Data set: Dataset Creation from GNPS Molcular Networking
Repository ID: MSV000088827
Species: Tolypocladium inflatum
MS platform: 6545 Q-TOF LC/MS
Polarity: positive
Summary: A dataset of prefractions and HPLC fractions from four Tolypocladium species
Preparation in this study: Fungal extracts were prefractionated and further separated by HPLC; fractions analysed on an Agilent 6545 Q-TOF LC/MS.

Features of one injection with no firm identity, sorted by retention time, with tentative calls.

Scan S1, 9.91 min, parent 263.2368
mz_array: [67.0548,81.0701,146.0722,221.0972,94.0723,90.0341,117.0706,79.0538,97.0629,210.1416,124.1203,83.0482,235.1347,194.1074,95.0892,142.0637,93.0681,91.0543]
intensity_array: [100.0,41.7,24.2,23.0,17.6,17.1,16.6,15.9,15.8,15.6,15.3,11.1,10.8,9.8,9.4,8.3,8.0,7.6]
assignment: ["C5H7+","C6H9+",null,null,null,null,"C9H9+","C6H7+",null,null,null,"C5H7O+",null,null,null,null,null,"C7H7+"]
Result: Ion C18H31O+, likely [M+H]+ of C18H30O; structure open. (p = 0.84)

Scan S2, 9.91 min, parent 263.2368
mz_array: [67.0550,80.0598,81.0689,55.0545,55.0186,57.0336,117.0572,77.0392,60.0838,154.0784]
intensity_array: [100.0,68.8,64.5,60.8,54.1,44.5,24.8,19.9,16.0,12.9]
assignment: ["C5H7+",null,null,"C4H7+","C3H3O+","C3H5O+",null,"C6H5+",null,null]
Result: Tentative composition C18H31O+. (p = 0.74)

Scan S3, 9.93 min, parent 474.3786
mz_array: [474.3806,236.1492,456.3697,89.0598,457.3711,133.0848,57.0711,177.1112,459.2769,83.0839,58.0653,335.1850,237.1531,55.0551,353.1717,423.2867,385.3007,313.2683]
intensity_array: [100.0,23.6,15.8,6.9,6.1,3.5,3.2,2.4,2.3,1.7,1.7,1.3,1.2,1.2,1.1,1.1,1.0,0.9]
assignment: ["precursor","C10H22NO5+","C26H50NO5+ loss of H2O",null,null,null,null,null,null,null,"C3H8N+",null,null,"C4H7+",null,null,null,null]
Result: Tentative composition C26H52NO6+. (p = 0.63)
